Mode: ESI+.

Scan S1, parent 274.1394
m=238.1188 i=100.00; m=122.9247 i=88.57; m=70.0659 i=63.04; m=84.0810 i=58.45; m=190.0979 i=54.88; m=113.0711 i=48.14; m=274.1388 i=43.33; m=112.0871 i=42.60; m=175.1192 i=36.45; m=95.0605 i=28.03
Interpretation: Neutral losses: 2 H2O to 238.1188, C6H10O5 to 112.0871. By mass alone: 113.0711 C5H9N2O+, 112.0871 C5H10N3+, 95.0605 C5H7N2+, 84.0810 C5H10N+. Possible markers: 84.0810 (lysine or pipecolate immonium). Elutes at 14 s.

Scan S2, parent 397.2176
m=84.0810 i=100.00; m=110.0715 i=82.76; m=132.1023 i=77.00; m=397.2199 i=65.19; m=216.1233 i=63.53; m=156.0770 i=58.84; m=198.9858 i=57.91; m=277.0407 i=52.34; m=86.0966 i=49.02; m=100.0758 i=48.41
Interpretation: By mass alone: 156.0770 C6H10N3O2+, 132.1023 C6H14NO2+, 110.0715 C5H8N3+, 100.0758 C5H10NO+, 86.0966 C5H12N+, 84.0810 C5H10N+. Possible markers: 110.0715 (histidine immonium), 86.0966 (leucine or isoleucine immonium), 84.0810 (lysine or pipecolate immonium). Formula candidates: C15H30N6NaO5+ (85% of fragment height). Elutes at 15 s.

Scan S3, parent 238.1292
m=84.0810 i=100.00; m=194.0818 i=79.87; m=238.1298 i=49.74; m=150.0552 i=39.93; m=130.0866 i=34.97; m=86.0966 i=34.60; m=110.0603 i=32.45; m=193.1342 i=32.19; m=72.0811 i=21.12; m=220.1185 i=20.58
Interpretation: Tentative composition C10H16N5O2+. This ion alone may not settle the call. Elutes at 20 s.
Fragment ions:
72.0811 = C4H10N+ (loss of C6H6N4O2)
84.0810 = C5H10N+ (loss of C5H6N4O2)
86.0966 = C5H12N+ (loss of C5H4N4O2)
110.0603 = C6H8NO+ (loss of C4H8N4O)
130.0866 = C6H12NO2+ (loss of C4H4N4)
150.0552 = C8H8NO2+ (loss of C2H8N4)
238.1298 = C10H16N5O2+ (precursor)

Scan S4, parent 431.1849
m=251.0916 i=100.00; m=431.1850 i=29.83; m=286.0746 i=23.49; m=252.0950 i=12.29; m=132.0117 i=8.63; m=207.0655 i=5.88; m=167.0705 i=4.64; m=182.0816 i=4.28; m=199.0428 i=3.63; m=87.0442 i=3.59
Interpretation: Formula candidates: C19H31N2O7S+ (94% of fragment height). If C19H31N2O7S+: assigned ions: 286.0746 C12H16NO5S+, 251.0916 C13H15O5+, 207.0655 C11H11O4+, 182.0816 C9H12NO3+, 167.0705 C9H11O3+, 132.0117 C4H6NO2S+. Elutes at 23 s.

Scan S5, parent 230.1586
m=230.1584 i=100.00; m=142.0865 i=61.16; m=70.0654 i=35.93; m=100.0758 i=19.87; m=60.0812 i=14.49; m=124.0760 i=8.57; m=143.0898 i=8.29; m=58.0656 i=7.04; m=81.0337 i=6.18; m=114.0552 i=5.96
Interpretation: By mass alone: 100.0758 C5H10NO+, 70.0654 C4H8N+, 60.0812 C3H10N+, 58.0656 C3H8N+. Possible markers: 70.0654 (proline immonium). Elutes at 23 s.

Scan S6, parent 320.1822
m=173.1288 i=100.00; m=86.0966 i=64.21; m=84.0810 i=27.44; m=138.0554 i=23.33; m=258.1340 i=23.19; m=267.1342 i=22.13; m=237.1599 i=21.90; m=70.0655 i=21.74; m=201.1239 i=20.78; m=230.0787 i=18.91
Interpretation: Ion C13H26N3O6+, likely [M+H]+ of C13H25N3O6; structure open. A better scan would help confirm this. Elutes at 35 s.
Candidates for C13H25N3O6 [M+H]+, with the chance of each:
Ser-Leu-Thr, CC(C)CC(NC(=O)C(N)CO)C(=O)NC(C(=O)O)C(C)O: 0.27
Ser-Ile-Thr, CCC(C)C(NC(=O)C(N)CO)C(=O)NC(C(=O)O)C(C)O: 0.10
none of these: 0.63
Fragment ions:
70.0655 = C4H8N+
84.0810 = C5H10N+
86.0966 = C5H12N+
138.0554 = C7H8NO2+ (loss of C6H18N2O4)
173.1288 = C8H17N2O2+ (loss of C5H9NO4)
201.1239 = C9H17N2O3+ (loss of C4H9NO3)
230.0787 = C10H14O6+•
258.1340 = C12H20NO5+ (loss of CH6N2O)
267.1342 = C13H19N2O4+ (loss of 2 H2O + NH3)

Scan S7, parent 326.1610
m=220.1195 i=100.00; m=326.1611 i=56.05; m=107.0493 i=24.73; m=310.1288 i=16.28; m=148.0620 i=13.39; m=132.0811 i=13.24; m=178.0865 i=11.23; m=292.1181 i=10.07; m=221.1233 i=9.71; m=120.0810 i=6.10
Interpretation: Tentative composition C17H20N5O2+. Elutes at 38 s.
Candidates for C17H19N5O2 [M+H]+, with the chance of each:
4-[[[9-(oxan-2-yl)purin-6-yl]amino]methyl]phenol, Oc1ccc(CNc2ncnc3c2ncn3C2CCCCO2)cc1: 0.24
2-[[[9-(oxan-2-yl)purin-6-yl]amino]methyl]phenol, Oc1ccccc1CNc1ncnc2c1ncn2C1CCCCO1: 0.03
none of these: 0.73
Fragment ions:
107.0493 = C7H7O+
120.0810 = C8H10N+
132.0811 = C9H10N+ (loss of C8H10N4O2)
148.0620 = C6H6N5+ (loss of C11H14O2)
178.0865 = C10H12NO2+ (loss of C7H8N4)
220.1195 = C10H14N5O+ (loss of C7H6O)
326.1611 = C17H20N5O2+ (precursor)

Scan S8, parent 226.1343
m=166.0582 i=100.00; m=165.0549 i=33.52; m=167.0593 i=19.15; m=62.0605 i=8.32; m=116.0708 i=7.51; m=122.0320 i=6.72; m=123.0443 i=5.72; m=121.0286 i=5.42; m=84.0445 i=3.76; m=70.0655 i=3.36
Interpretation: Unassigned. Elutes at 46 s.

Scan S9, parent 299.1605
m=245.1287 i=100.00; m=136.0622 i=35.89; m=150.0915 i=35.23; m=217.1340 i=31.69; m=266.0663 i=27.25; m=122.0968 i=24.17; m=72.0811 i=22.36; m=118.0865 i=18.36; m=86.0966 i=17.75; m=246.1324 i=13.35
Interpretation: Tentative composition C14H23N2O5+. Elutes at 74 s.
Fragment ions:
72.0811 = C4H10N+
86.0966 = C5H12N+
118.0865 = C5H12NO2+ (loss of C9H11NO3)
122.0968 = C8H12N+ (loss of C6H11NO5)
150.0915 = C9H12NO+ (loss of C5H11NO4)
217.1340 = C13H17N2O+ (loss of CH6O4)
245.1287 = C14H17N2O2+ (loss of 3 H2O)

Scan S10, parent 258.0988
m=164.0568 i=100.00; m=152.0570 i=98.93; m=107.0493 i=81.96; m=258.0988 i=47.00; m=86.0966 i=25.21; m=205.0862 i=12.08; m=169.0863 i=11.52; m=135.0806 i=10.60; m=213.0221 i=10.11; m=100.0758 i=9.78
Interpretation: Tentative composition C12H12N5O2+. Elutes at 77 s.
Fragment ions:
107.0493 = C7H7O+ (loss of C5H5N5O)
135.0806 = C9H11O+ (loss of C3HN5O)
152.0570 = C5H6N5O+ (loss of C7H6O)
164.0568 = C6H6N5O+ (loss of C6H6O)
258.0988 = C12H12N5O2+ (precursor)

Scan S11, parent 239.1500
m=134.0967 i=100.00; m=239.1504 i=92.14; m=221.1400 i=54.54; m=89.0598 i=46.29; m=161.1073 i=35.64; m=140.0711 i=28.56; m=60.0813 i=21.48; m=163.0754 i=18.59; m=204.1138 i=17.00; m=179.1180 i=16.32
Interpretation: Neutral losses: H2O to 221.1400, H2O + NH3 to 204.1138. By mass alone: 161.1073 C10H13N2+, 140.0711 C7H10NO2+, 134.0967 C9H12N+, 89.0598 C4H9O2+, 60.0813 C3H10N+. Possible markers: 89.0598 (polyethylene glycol unit). Elutes at 83 s.

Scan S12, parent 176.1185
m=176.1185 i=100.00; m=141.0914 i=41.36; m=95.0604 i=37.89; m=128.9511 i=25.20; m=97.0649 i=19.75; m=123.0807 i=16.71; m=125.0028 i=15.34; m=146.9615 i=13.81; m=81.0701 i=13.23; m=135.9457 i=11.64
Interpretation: Tentative composition C10H14N3+. This spectrum alone may not be enough to confirm it. Elutes at 85 s.

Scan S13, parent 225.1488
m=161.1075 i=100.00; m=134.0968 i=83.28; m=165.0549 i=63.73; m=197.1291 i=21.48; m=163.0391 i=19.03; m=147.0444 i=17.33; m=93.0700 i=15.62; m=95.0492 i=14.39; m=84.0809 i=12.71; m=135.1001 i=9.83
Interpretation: By mass alone: 95.0492 C6H7O+, 93.0700 C7H9+. Elutes at 91 s.

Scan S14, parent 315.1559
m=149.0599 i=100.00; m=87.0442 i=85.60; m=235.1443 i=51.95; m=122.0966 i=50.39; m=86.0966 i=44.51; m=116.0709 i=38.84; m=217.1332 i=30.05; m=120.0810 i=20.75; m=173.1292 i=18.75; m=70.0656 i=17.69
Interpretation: Tentative composition C14H23N2O6+. Elutes at 95 s.
Fragment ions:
70.0656 = C4H8N+
86.0966 = C5H12N+
87.0442 = C4H7O2+
116.0709 = C5H10NO2+ (loss of C9H13NO4)
120.0810 = C8H10N+ (loss of C6H13NO6)
122.0966 = C8H12N+ (loss of C6H11NO6)
149.0599 = C9H9O2+ (loss of C5H14N2O4)
173.1292 = C8H17N2O2+ (loss of C6H6O4)
217.1332 = C13H17N2O+ (loss of CH6O5)
235.1443 = C13H19N2O2+ (loss of CH4O4)

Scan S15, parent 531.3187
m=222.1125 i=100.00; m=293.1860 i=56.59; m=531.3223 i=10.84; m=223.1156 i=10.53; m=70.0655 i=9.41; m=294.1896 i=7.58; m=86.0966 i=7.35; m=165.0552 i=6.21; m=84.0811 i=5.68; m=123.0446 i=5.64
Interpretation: Likely Kukoamine A, O=C(CCc1ccc(O)c(O)c1)NCCCNCCCCNCCCNC(=O)CCc1ccc(O)c(O)c1 (C28H42N4O6, [M+H]+). Class: Phenols. Elutes at 118 s.
Candidates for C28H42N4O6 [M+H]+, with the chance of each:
Kukoamine A, O=C(CCc1ccc(O)c(O)c1)NCCCNCCCCNCCCNC(=O)CCc1ccc(O)c(O)c1: 0.79
Kukoamine B, NCCCN(CCCCNCCCNC(=O)CCc1ccc(O)c(O)c1)C(=O)CCc1ccc(O)c(O)c1: 0.14
none of these: 0.07
Fragment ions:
70.0655 = C4H8N+
84.0811 = C5H10N+
86.0966 = C5H12N+
123.0446 = C7H7O2+ (*Cc1ccc(O)c(O)c1)
165.0552 = C9H9O3+ (*C(=O)CCc1ccc(O)c(O)c1)
222.1125 = C12H16NO3+ (*CCCNC(=O)CCc1ccc(O)c(O)c1)
293.1860 = C16H25N2O3+ (*CCCCNCCCNC(=O)CCc1ccc(O)c(O)c1)
531.3223 = C28H43N4O6+ (precursor)

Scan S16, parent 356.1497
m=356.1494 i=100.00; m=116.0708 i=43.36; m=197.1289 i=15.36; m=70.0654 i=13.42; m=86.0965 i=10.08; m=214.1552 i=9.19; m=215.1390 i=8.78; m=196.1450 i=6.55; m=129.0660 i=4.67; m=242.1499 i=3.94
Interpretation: By mass alone: 129.0660 C5H9N2O2+, 116.0708 C5H10NO2+, 86.0965 C5H12N+, 70.0654 C4H8N+. Possible markers: 86.0965 (leucine or isoleucine immonium), 70.0654 (proline immonium). Elutes at 118 s.

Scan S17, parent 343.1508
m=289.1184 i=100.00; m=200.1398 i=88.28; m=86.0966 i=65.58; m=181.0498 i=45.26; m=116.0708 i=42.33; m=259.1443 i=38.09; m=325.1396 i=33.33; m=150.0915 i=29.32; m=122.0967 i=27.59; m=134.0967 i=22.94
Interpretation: Neutral losses: H2O to 325.1396, 3 H2O to 289.1184. By mass alone: 150.0915 C9H12NO+, 134.0967 C9H12N+, 122.0967 C8H12N+, 116.0708 C5H10NO2+, 86.0966 C5H12N+. Possible markers: 86.0966 (leucine or isoleucine immonium). Elutes at 119 s.

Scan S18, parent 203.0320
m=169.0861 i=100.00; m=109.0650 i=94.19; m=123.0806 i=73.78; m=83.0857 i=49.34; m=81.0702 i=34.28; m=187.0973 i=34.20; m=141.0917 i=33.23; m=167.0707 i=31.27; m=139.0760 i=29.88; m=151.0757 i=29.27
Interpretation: Unknown. Elutes at 120 s.

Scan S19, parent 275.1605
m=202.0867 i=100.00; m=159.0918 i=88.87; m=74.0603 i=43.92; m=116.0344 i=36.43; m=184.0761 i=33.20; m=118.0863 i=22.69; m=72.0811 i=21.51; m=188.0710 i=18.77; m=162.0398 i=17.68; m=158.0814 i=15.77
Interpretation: Neutral losses: C8H13NO5 to 72.0811. By mass alone: 158.0814 C7H12NO3+, 118.0863 C5H12NO2+, 116.0344 C4H6NO3+, 74.0603 C3H8NO+, 72.0811 C4H10N+. Formula candidates: C12H23N2O5+ (64% of fragment height). Elutes at 124 s.

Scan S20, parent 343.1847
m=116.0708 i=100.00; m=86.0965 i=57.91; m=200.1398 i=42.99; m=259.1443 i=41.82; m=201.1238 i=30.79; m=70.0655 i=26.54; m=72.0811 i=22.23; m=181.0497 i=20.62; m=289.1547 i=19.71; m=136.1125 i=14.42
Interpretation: By mass alone: 136.1125 C9H14N+, 116.0708 C5H10NO2+, 86.0965 C5H12N+, 72.0811 C4H10N+, 70.0655 C4H8N+. Possible markers: 86.0965 (leucine or isoleucine immonium), 70.0655 (proline immonium). Elutes at 128 s.

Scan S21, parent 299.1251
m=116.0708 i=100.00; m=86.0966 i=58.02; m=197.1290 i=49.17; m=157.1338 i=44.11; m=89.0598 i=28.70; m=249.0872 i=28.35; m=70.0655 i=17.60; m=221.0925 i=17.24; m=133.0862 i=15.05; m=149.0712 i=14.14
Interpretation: By mass alone: 157.1338 C8H17N2O+, 133.0862 C6H13O3+, 116.0708 C5H10NO2+, 89.0598 C4H9O2+, 86.0966 C5H12N+, 70.0655 C4H8N+. Possible markers: 133.0862 (polyethylene glycol unit), 89.0598 (polyethylene glycol unit), 86.0966 (leucine or isoleucine immonium). Formula candidates: C13H19N2O6+ (96% of fragment height). Elutes at 129 s.

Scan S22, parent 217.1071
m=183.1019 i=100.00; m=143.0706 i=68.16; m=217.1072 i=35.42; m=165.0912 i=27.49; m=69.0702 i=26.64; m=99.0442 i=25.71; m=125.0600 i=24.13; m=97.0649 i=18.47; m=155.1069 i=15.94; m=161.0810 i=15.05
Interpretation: The ion is C10H17O5+. Elutes at 132 s.
Fragment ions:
69.0702 = C5H9+ (loss of C5H8O5)
97.0649 = C6H9O+ (loss of C4H8O4)
99.0442 = C5H7O2+ (loss of C5H10O3)
125.0600 = C7H9O2+ (loss of C3H8O3)
143.0706 = C7H11O3+ (loss of C3H6O2)
155.1069 = C9H15O2+ (loss of CH2O3)
161.0810 = C7H13O4+ (loss of C3H4O)
217.1072 = C10H17O5+ (precursor)

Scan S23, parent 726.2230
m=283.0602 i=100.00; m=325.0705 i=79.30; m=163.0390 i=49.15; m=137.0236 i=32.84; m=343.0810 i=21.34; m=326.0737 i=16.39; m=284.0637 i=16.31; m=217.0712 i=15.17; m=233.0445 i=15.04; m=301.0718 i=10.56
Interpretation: Tentative composition C32H40NO18+. Elutes at 133 s.
Fragment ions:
137.0236 = C7H5O3+
163.0390 = C9H7O3+
217.0712 = C9H13O6+
233.0445 = C12H9O5+
283.0602 = C16H11O5+
301.0718 = C16H13O6+
325.0705 = C18H13O6+
343.0810 = C18H15O7+

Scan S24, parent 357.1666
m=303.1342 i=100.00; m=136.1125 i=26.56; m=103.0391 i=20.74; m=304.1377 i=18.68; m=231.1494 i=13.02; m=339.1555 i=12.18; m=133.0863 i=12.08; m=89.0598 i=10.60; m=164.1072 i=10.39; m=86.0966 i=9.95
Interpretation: Tentative composition C16H25N2O7+. Elutes at 140 s.
Fragment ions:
86.0966 = C5H12N+
89.0598 = C4H9O2+
103.0391 = C4H7O3+
133.0863 = C6H13O3+
136.1125 = C9H14N+
164.1072 = C10H14NO+ (loss of C6H11NO6)
231.1494 = C14H19N2O+ (loss of C2H6O6)
303.1342 = C16H19N2O4+ (loss of 3 H2O)
339.1555 = C16H23N2O6+ (loss of H2O)

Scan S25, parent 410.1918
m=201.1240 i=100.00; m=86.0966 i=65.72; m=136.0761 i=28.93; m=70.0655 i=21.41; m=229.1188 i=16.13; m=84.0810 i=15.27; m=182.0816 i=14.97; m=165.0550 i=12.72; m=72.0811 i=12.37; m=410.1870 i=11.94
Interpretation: [M+H]+ of C19H27N3O7; a weak lead is Asp-Ile-Tyr, CCC(C)C(NC(=O)C(N)CC(=O)O)C(=O)NC(Cc1ccc(O)cc1)C(=O)O or something close to it. Class: Polypeptides. Elutes at 140 s.
Candidates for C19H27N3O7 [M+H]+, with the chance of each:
Asp-Ile-Tyr, CCC(C)C(NC(=O)C(N)CC(=O)O)C(=O)NC(Cc1ccc(O)cc1)C(=O)O: 0.32
Asp-Leu-Tyr, CC(C)CC(NC(=O)C(N)CC(=O)O)C(=O)NC(Cc1ccc(O)cc1)C(=O)O: 0.08
none of these: 0.60
Fragment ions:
70.0655 = C4H8N+
72.0811 = C4H10N+
84.0810 = C5H10N+
86.0966 = C5H12N+
136.0761 = C8H10NO+
165.0550 = C9H9O3+
182.0816 = C9H12NO3+
201.1240 = C9H17N2O3+
229.1188 = C10H17N2O4+ (loss of C9H11NO3)

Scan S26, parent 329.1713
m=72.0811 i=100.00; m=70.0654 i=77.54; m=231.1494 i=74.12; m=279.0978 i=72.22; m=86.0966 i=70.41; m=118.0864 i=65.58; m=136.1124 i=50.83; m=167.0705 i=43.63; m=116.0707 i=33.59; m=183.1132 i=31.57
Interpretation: Tentative composition C15H25N2O6+. Elutes at 141 s.
Fragment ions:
70.0654 = C4H8N+
72.0811 = C4H10N+
86.0966 = C5H12N+
116.0707 = C5H10NO2+
118.0864 = C5H12NO2+
136.1124 = C9H14N+ (loss of C6H11NO6)
167.0705 = C9H11O3+ (loss of C6H14N2O3)
183.1132 = C9H15N2O2+ (loss of C6H10O4)
231.1494 = C14H19N2O+ (loss of CH6O5)

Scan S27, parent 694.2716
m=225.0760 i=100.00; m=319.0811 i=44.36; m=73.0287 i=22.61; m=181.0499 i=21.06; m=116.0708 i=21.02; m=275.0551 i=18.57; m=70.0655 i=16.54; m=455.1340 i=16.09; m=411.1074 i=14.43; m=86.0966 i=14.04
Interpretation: Formula candidates: C33H44NO15+ (92% of fragment height). If C33H44NO15+: main product ions: 455.1340 C24H23O9+, 411.1074 C22H19O8+, 319.0811 C16H15O7+, 275.0551 C14H11O6+, 225.0760 C11H13O5+, 181.0499 C9H9O4+, 73.0287 C3H5O2+. Elutes at 142 s.

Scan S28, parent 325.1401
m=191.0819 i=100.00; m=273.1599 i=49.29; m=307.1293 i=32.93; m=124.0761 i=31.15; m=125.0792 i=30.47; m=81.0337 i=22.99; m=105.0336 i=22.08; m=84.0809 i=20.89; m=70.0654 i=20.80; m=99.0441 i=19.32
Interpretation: Ion C15H21N2O6+, likely [M+H]+ of C15H20N2O6; structure open. Elutes at 147 s.
Candidates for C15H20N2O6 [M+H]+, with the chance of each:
Quinoxalinedione + 2Methyl +, Cc1cc2[nH]c(=O)c(=O)n(CC(O)C(O)C(O)CO)c2cc1C: 0.35
Cc1cc2[nH]c(=O)c(=O)n(C(O)C(O)C(O)CCO)c2cc1C (in silico): 0.05
none of these: 0.60
Fragment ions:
70.0654 = C4H8N+
81.0337 = C5H5O+
84.0809 = C5H10N+
99.0441 = C5H7O2+
105.0336 = C7H5O+
124.0761 = C7H10NO+
191.0819 = C10H11N2O2+ (loss of C5H10O4)
307.1293 = C15H19N2O5+ (loss of H2O)

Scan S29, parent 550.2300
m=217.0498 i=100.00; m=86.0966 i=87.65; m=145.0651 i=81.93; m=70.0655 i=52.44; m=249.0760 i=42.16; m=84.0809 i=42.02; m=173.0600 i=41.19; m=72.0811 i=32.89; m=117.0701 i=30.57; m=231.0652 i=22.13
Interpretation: By mass alone: 117.0701 C9H9+, 86.0966 C5H12N+, 84.0809 C5H10N+, 72.0811 C4H10N+, 70.0655 C4H8N+. Possible markers: 86.0966 (leucine or isoleucine immonium), 84.0809 (lysine or pipecolate immonium), 70.0655 (proline immonium). Elutes at 152 s.

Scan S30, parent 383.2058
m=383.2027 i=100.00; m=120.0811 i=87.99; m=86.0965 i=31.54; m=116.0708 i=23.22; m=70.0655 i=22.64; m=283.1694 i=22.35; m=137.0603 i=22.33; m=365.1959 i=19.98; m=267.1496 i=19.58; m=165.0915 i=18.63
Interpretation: Neutral losses: H2O to 365.1959. By mass alone: 165.0915 C10H13O2+, 137.0603 C8H9O2+, 120.0811 C8H10N+, 116.0708 C5H10NO2+, 86.0965 C5H12N+, 70.0655 C4H8N+. Possible markers: 120.0811 (phenylalanine immonium), 86.0965 (leucine or isoleucine immonium), 70.0655 (proline immonium). Formula candidates: C14H32N4O6P+ (87% of fragment height). Elutes at 159 s.

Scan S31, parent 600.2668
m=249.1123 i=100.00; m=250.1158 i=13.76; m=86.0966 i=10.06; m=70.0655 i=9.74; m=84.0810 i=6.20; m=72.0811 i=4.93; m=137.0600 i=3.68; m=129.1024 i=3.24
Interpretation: [M+NH4]+ of C28H38O13; a weak lead is Lyoniresinol 9'-glucoside, COc1cc(C2c3c(cc(OC)c(O)c3OC)CC(CO)C2COC2OC(CO)C(O)C(O)C2O)cc(OC)c1O or something close to it. Elutes at 162 s.
Candidates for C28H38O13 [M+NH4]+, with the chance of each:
Lyoniresinol 9'-glucoside, COc1cc(C2c3c(cc(OC)c(O)c3OC)CC(CO)C2COC2OC(CO)C(O)C(O)C2O)cc(OC)c1O: 0.66
Lyoniresinol 9-glucoside, COc1cc(C2c3c(cc(OC)c(O)c3OC)CC(COC3OC(CO)C(O)C(O)C3O)C2CO)cc(OC)c1O: 0.03
COc1cc(C2c3c(cc(OC)c(OC)c3O)CC(CO)C2COC2OC(CO)C(O)C(O)C2O)cc(OC)c1O: 0.03
none of these: 0.28
Fragment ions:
249.1123 = C14H17O4+

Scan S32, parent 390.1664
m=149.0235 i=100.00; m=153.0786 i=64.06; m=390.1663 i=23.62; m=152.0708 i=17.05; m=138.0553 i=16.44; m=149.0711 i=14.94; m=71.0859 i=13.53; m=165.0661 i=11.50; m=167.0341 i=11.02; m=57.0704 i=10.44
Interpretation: Formula candidates: C19H24N3O6+ (97% of fragment height). The first would be C19H23N3O6 as [M+H]+. If C19H24N3O6+: fragments: 167.0341 C8H7O4+, 165.0661 C8H9N2O2+, 152.0708 C8H10NO2+, 149.0711 C8H9N2O+, 149.0235 C8H5O3+, 138.0553 C7H8NO2+, 71.0859 C5H11+, 57.0704 C4H9+. Elutes at 169 s.

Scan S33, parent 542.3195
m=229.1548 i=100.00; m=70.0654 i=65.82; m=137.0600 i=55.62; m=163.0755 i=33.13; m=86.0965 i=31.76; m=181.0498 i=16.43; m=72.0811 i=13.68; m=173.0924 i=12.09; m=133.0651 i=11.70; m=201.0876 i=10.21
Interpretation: Tentative composition C25H44N5O8+. This spectrum alone may not be enough to confirm it. Elutes at 172 s.
Fragment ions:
70.0654 = C4H8N+
72.0811 = C4H10N+
86.0965 = C5H12N+
133.0651 = C9H9O+
137.0600 = C8H9O2+
163.0755 = C10H11O2+
173.0924 = C7H13N2O3+
181.0498 = C9H9O4+
201.0876 = C8H13N2O4+
229.1548 = C11H21N2O3+

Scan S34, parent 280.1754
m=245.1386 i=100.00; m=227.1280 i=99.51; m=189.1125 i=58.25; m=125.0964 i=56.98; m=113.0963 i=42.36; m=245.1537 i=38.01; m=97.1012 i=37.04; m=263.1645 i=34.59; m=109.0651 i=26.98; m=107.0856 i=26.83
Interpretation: Tentative composition C12H26NO6+. A better scan would help confirm this. Elutes at 172 s.
Fragment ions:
97.1012 = C7H13+ (loss of C5H13NO6)
107.0856 = C8H11+ (loss of C4H15NO6)
109.0651 = C7H9O+ (loss of C5H17NO5)
113.0963 = C7H13O+ (loss of C5H13NO5)
125.0964 = C8H13O+ (loss of C4H13NO5)
189.1125 = C9H17O4+ (loss of C3H9NO2)
227.1280 = C12H19O4+ (loss of 2 H2O + NH3)
245.1386 = C12H21O5+ (loss of H2O + NH3)

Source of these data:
Source: Homo sapiens
Mass spectrometer: Q Exactive
Study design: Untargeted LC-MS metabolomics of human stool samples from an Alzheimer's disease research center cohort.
Material: stool
Title: U19 Stanford ADRC Samples
